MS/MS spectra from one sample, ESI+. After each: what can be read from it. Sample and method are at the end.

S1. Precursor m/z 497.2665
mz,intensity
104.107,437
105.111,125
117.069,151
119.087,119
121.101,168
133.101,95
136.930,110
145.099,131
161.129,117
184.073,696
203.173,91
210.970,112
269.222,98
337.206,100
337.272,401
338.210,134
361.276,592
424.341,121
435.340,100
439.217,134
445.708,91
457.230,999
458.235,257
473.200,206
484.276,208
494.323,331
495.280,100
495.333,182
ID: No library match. No confident formula. By mass alone: 133.101 C10H13+, 121.101 C9H13+, 117.069 C9H9+, 104.107 C5H14NO+. Commonly read as 104.107 (choline), though other structures fit. Observed at 419 s.

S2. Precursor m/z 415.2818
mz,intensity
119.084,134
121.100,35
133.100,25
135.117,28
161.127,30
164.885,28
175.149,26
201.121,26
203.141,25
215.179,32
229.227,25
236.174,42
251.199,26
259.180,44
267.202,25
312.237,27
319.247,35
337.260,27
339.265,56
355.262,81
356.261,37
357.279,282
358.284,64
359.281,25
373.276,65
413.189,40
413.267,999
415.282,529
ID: Composition C24H40NaO4+; not identified further. Observed at 392 s.

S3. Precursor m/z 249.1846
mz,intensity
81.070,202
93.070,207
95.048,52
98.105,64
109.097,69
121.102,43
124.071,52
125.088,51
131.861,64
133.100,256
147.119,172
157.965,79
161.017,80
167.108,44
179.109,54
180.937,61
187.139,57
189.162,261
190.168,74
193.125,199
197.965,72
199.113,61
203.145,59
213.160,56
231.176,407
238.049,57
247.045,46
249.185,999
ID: Composition C16H25O2+; not identified further. Observed at 336 s.

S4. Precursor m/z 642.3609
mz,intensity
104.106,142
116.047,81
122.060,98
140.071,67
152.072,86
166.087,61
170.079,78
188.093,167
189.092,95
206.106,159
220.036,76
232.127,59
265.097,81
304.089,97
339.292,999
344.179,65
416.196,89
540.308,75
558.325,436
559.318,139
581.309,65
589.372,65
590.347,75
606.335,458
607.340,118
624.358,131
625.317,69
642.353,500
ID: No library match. No confident formula. By mass alone: 140.071 C7H10NO2+, 122.060 C7H8NO+. Observed at 436 s.

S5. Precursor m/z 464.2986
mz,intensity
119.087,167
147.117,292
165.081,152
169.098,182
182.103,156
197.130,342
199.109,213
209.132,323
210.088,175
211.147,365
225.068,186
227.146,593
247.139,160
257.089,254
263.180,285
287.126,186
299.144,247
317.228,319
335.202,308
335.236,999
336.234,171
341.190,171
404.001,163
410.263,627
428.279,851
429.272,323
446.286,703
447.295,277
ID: Tentative composition C24H43NNaO6+. Observed at 257 s.

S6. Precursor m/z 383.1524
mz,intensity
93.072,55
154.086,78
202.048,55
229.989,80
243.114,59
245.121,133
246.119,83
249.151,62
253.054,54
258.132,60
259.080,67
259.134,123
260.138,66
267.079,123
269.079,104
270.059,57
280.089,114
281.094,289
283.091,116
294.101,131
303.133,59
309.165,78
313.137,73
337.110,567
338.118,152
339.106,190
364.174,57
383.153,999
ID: Ion C22H24ClN2O2+, likely [M+H]+ of C22H23ClN2O2; structure open. Observed at 291 s.

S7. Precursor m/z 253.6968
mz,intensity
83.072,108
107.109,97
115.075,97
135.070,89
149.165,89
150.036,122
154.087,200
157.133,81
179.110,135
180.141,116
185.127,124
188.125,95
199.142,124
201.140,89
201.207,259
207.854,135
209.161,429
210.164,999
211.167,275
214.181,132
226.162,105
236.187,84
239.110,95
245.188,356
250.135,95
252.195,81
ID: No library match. No confident formula. Observed at 341 s.

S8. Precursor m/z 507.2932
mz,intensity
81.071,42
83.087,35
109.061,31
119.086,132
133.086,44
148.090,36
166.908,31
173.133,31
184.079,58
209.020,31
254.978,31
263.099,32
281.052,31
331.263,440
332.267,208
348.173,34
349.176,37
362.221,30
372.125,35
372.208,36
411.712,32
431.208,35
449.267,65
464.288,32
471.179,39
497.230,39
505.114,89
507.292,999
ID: Tentative composition C26H44NaO8+. Estimated probability 0.81. Observed at 371 s.
Fragment ions: 507.292 C26H44NaO8+ (precursor); 331.263 C22H35O2+ (loss of C4H9NaO6); 133.086 C6H13O3+; 119.086 C9H11+; 109.061 C5H10NaO+

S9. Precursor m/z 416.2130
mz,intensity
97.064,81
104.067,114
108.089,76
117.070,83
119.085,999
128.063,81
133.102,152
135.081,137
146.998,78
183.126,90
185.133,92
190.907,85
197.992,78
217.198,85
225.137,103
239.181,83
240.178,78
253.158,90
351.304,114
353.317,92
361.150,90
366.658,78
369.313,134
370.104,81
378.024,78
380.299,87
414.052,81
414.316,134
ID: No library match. No confident formula. By mass alone: 133.102 C10H13+, 119.085 C9H11+, 117.070 C9H9+, 97.064 C6H9O+. Observed at 378 s.

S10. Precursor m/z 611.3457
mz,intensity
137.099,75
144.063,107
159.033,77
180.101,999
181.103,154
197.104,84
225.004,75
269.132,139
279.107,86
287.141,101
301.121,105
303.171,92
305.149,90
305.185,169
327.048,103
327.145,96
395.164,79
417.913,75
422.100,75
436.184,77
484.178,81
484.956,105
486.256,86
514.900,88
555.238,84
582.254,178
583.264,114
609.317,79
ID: Tentative composition C33H47N4O7+. This spectrum alone may not be enough to confirm it. Estimated probability 0.62. Observed at 264 s.
Fragment ions: 436.184 C24H26N3O5+ (loss of C9H21NO2); 305.185 C17H25N2O3+; 305.149 C16H21N2O4+; 301.121 C21H17O2+; 287.141 C19H17N3+•; 269.132 C21H17+; 225.004 C9H5O7+; 197.104 C8H13N4O2+; 180.101 C10H14NO2+

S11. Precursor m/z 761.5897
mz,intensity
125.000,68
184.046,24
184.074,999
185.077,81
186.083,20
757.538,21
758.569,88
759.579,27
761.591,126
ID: Probably PC 34:1, C42H82NO8P, as [M+H]+. The selected precursor is its M+1 isotope peak. Estimated probability 0.87. Observed at 511 s.

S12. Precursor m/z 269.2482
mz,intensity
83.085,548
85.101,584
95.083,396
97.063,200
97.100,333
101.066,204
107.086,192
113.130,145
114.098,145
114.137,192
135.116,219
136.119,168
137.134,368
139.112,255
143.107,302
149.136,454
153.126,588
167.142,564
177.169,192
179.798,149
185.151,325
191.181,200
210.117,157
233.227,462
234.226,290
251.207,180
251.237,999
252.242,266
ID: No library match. No confident formula. Precursor loses H2O to 251.237, 2 H2O to 233.227. By mass alone: 143.107 C8H15O2+, 85.101 C6H13+. Observed at 589 s.

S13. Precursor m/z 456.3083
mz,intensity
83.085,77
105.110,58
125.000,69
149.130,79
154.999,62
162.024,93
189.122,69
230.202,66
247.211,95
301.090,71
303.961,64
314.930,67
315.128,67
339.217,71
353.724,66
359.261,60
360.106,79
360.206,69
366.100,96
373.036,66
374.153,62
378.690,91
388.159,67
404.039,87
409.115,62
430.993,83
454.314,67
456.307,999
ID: Composition C26H43NNaO4+; not identified further. This ion alone may not settle the call. Observed at 406 s.

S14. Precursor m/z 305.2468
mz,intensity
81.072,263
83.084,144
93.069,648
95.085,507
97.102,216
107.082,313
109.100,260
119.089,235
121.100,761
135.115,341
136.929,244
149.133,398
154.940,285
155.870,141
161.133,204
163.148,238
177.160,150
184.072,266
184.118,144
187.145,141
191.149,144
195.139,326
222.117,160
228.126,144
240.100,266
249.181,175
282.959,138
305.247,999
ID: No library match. No confident formula. By mass alone: 163.148 C12H19+, 95.085 C7H11+. Observed at 449 s.

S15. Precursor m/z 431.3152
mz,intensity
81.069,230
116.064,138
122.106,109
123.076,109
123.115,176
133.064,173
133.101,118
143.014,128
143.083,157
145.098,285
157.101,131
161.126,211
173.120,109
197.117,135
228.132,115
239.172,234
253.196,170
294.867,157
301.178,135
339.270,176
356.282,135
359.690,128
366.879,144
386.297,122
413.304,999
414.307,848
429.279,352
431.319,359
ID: Composition C27H43O4+; not identified further. Much of the strong signal is not assigned to this ion. Observed at 349 s.

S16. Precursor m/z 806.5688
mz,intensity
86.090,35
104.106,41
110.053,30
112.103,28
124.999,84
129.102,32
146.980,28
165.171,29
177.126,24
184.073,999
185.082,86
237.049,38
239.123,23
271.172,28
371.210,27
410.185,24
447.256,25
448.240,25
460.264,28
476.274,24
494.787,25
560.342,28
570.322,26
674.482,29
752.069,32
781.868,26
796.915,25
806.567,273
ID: Ion C46H81NO8P+, likely [M+H]+ of C46H80NO8P; structure open. Estimated probability 0.99. Observed at 431 s.
Fragment ions: 806.567 C46H81NO8P+ (precursor); 184.073 C5H15NO4P+; 124.999 C2H6O4P+; 104.106 C5H14NO+

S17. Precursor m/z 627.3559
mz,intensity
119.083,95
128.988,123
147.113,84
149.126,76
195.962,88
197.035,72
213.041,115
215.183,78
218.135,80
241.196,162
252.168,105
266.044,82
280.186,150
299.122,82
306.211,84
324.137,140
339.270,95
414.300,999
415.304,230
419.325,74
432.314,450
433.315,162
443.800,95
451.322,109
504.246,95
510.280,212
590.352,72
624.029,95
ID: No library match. No confident formula. Precursor loses C6H8O6 to 451.322. By mass alone: 147.113 C6H15N2O2+. Observed at 252 s.

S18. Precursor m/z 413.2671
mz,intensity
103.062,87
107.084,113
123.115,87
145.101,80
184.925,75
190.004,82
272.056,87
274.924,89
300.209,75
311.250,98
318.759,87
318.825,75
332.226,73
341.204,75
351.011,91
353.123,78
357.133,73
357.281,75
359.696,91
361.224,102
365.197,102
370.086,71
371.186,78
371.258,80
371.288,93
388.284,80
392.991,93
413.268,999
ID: Composition C24H38NaO4+; not identified further. This ion alone may not settle the call. Observed at 363 s.

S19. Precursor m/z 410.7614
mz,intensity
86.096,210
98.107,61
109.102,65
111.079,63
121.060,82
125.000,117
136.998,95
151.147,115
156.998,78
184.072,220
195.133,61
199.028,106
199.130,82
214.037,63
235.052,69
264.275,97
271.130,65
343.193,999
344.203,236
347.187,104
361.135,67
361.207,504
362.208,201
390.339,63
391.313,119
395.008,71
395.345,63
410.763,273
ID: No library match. No confident formula. By mass alone: 86.096 C5H12N+. Observed at 583 s.

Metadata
Species: Homo sapiens
Mass spectrometer: maXis 4G
Preparation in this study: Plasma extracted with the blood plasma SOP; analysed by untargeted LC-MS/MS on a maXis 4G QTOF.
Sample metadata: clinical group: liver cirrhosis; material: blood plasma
Data set: Nobel twin study blood plasma
